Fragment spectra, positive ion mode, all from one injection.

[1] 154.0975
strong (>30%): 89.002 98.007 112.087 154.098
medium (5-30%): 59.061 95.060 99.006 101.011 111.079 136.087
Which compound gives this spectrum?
C7H12N3O+; most likely C7H11N3O as [M+H]+. No structure assigned. Retention time: 578 s.

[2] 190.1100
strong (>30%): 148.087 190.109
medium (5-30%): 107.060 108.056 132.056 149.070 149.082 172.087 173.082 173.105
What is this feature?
By mass alone: 149.082 C7H9N4+, 148.087 C8H10N3+, 132.056 C7H6N3+, 108.056 C5H6N3+, 107.060 C6H7N2+. Retention time: 706 s.

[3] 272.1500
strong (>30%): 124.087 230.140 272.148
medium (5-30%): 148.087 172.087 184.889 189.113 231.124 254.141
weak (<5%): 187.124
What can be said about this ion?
Losses from the precursor: C2H2O to 230.140. By mass alone: 148.087 C8H10N3+, 124.087 C6H10N3+. Retention time: 708 s.

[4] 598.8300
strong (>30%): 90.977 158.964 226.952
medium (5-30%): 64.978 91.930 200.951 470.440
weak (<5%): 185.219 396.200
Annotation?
Likely inorganic or metal-containing ion. (p = 0.80). Retention time: 708 s.

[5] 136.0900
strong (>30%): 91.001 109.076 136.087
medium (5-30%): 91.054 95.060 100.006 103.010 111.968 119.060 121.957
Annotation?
By mass alone: 91.054 C7H7+. Possible markers: 91.054 (benzyl or tropylium). Retention time: 710 s.

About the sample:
Sample origin: Homo sapiens
Acquired on: Q Exactive
Study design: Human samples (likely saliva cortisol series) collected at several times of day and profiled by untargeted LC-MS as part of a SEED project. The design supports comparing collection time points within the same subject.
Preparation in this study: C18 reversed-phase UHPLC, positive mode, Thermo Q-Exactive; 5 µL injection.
Time: 16:00
Method: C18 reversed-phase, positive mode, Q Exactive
Study: SEED - - part 1 Jan 2018
Keywords: SEED, Human
